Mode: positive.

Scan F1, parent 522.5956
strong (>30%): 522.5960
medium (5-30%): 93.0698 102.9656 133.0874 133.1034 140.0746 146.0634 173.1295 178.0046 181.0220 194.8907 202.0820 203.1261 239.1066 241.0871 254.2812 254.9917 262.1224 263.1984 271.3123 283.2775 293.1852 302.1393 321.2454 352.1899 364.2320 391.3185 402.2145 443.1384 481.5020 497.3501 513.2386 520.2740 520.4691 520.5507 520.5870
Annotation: Ion formula probably C36H76N+. This scan alone may not settle the call. Much of the strong signal is not assigned to this ion. Elutes at 539 s.

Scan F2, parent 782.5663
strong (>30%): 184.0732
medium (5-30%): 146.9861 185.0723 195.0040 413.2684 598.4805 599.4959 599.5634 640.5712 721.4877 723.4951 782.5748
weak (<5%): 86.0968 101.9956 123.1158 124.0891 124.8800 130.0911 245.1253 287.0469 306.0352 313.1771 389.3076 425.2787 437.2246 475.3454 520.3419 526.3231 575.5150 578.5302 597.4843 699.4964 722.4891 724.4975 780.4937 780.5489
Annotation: C44H81NO8P+; most likely C44H80NO8P as [M+H]+. No structure assigned. Likely class: Glycerophospholipids. Estimated probability 0.71. Elutes at 601 s.
Annotated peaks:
- 86.0968 C5H12N+
- 184.0732 C5H15NO4P+
- 195.0040 C5H8O6P+
- 723.4951 C41H72O8P+ (loss of C3H9N)
- 782.5748 C44H81NO8P+ (precursor)

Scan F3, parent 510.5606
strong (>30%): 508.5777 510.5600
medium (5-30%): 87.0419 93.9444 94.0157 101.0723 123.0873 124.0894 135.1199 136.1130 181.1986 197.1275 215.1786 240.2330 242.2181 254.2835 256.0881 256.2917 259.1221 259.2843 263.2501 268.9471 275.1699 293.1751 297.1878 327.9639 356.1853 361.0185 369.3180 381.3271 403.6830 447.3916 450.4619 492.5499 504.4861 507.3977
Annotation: Ion formula probably C34H72NO+. This scan alone may not settle the call. Elutes at 600 s.

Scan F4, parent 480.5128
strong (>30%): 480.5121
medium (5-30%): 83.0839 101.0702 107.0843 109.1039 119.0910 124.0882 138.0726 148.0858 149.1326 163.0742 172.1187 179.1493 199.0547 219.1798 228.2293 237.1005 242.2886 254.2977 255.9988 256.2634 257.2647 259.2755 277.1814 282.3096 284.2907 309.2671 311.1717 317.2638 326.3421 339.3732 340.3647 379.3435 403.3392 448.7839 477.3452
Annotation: Ion formula probably C32H66NO+. This scan alone may not settle the call. Elutes at 543 s.

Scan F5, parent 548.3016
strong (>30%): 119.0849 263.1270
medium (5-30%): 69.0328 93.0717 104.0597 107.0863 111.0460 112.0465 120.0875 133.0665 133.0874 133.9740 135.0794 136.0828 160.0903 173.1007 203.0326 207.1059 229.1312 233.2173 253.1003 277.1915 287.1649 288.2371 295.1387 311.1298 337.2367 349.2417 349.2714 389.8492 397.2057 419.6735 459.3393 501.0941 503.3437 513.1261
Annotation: Ion formula probably C34H38N5O2+. Estimated probability 0.57. Elutes at 524 s.
Annotated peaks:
- 69.0328 C4H5O+
- 107.0863 C8H11+
- 119.0849 C9H11+
- 135.0794 C9H11O+
- 229.1312 C12H15N5+•
- 253.1003 C20H13+
- 263.1270 C16H15N4+
- 277.1915 C16H25N2O2+
- 311.1298 C20H15N4+
- 337.2367 C21H29N4+

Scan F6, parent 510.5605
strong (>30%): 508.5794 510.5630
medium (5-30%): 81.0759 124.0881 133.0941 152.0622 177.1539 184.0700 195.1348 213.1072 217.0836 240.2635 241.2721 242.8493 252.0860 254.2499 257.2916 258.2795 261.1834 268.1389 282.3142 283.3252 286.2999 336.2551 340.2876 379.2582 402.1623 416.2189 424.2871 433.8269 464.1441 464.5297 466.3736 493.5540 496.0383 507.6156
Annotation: Ion formula probably C34H72NO+. Elutes at 570 s.

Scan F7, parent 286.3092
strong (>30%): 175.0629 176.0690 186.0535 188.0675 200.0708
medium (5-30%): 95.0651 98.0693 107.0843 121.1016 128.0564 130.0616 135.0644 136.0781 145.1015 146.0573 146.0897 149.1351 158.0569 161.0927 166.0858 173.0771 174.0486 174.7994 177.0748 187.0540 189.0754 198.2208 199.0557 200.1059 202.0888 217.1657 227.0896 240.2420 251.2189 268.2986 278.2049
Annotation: Neutral losses: H2O to 268.2986. Formula: undetermined. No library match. Elutes at 543 s.

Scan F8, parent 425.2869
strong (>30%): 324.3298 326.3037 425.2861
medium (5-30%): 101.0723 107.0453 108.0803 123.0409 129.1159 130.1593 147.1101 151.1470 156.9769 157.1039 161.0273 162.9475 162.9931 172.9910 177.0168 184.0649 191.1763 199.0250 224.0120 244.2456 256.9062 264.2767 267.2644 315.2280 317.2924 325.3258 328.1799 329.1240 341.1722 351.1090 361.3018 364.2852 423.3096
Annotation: By mass alone: 130.1593 C8H20N+, 108.0803 C7H10N+. Formula: undetermined. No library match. Elutes at 524 s.

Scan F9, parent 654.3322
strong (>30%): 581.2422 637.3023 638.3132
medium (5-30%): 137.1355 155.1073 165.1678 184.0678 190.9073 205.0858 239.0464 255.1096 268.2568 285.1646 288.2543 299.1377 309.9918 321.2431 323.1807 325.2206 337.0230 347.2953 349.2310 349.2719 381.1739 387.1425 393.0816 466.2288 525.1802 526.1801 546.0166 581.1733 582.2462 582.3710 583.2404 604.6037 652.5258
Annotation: Ion formula probably C33H54NO8P2+. The call may need more than this one scan. Estimated probability 0.65. Elutes at 529 s.
Annotated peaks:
- 155.1073 C9H15O2+
- 205.0858 C12H13O3+
- 239.0464 C11H12O4P+
- 255.1096 C12H17NO5+•
- 285.1646 C22H21+
- 288.2543 C16H34NO3+
- 321.2431 C20H33O3+
- 323.1807 C25H23+
- 347.2953 C23H39O2+
- 349.2719 C22H37O3+
- 381.1739 C20H31O3P2+
- 466.2288 C24H38NO4P2+
- 525.1802 C25H35O8P2+
- 581.2422 C29H43O8P2+ (loss of C4H11N)
- 583.2404 C28H43NO8P2+•
- 637.3023 C33H51O8P2+ (loss of NH3)
- 638.3132 C33H52O8P2+•
Ranked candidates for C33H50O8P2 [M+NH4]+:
- 30% CC(C)(C)c1ccc(OP2(=O)OCC3(CO2)COP(=O)(Oc2ccc(C(C)(C)C)cc2C(C)(C)C)OC3)c(C(C)(C)C)c1
- 70% other

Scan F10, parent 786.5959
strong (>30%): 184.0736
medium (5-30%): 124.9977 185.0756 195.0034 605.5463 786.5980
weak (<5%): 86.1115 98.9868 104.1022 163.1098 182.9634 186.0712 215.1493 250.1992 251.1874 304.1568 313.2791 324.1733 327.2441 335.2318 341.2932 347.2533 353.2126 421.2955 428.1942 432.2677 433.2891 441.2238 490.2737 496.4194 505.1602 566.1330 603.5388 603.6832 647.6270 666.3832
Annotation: Ion formula probably C44H85NO8P+. Likely class: Glycerophospholipids. Estimated probability 0.74. Elutes at 519 s.
Annotated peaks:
- 184.0736 C5H15NO4P+
- 605.5463 C39H73O4+
- 786.5980 C44H85NO8P+ (precursor)

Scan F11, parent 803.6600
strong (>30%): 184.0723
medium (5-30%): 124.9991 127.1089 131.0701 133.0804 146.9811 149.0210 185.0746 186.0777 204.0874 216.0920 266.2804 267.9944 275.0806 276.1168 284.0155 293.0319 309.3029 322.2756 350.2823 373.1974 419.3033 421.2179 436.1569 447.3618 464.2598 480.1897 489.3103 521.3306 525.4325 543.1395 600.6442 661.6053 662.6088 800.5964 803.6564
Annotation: Ion formula probably C45H92N2O7P+. Estimated probability 0.57. Elutes at 544 s.
Annotated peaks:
- 131.0701 C6H11O3+
- 184.0723 C5H15NO4P+
- 322.2756 C20H36NO2+
- 447.3618 C25H52O4P+
- 521.3306 C25H50N2O7P+
- 600.6442 C42H82N+
- 662.6088 C42H80NO4+
- 803.6564 C45H92N2O7P+ (precursor)

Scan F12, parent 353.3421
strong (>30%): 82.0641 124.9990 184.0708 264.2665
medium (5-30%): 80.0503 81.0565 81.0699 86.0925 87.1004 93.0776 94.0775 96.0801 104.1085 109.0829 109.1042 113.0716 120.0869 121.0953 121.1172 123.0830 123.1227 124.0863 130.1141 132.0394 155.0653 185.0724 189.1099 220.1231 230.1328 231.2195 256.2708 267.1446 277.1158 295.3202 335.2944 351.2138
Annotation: By mass alone: 113.0716 C5H9N2O+, 81.0699 C6H9+, 80.0503 C5H6N+. Formula: undetermined. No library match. Elutes at 590 s.

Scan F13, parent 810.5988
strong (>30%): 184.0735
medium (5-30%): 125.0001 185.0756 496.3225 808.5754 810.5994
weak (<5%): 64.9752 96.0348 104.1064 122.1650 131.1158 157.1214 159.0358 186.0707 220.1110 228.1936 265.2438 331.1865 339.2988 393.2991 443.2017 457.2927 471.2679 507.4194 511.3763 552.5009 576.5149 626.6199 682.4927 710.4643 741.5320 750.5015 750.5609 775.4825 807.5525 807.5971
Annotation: C46H85NO8P+; most likely C46H84NO8P as [M+H]+. No structure assigned. Likely class: Glycerophospholipids. Estimated probability 0.98. Elutes at 552 s.
Annotated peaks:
- 104.1064 C5H14NO+
- 125.0001 C2H6O4P+
- 157.1214 C9H17O2+
- 184.0735 C5H15NO4P+
- 810.5994 C46H85NO8P+ (precursor)

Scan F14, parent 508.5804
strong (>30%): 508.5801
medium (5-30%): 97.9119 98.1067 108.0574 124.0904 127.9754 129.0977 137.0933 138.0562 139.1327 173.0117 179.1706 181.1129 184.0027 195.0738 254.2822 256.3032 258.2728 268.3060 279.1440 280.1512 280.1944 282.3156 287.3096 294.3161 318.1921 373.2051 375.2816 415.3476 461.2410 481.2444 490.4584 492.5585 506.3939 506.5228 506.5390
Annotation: Ion formula probably C35H74N+. Elutes at 562 s.

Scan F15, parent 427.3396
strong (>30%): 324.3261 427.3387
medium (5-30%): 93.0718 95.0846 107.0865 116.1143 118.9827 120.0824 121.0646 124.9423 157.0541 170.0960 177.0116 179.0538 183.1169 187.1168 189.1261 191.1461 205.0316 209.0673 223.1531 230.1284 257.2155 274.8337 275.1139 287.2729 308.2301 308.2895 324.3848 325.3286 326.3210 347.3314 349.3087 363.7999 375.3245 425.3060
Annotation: By mass alone: 170.0960 C12H12N+, 107.0865 C8H11+. Formula: undetermined. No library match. Elutes at 547 s.

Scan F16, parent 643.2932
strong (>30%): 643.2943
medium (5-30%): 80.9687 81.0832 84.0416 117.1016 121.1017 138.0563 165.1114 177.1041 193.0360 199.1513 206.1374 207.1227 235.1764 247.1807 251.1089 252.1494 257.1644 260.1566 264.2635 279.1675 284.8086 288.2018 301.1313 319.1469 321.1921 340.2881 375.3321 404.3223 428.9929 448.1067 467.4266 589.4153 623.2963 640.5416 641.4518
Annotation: Ion formula C33H50NaO7P2+; adduct and structure open. This ion alone may not settle the call. Elutes at 597 s.

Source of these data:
Source: Pseudomonas aeruginosa
MS platform: maXis
Treatment: no bicarbonate (control)
Strain: PACF09
Data set: Bicarbonate and Pseudomonas 3D
Keywords: 3D Microbial culture
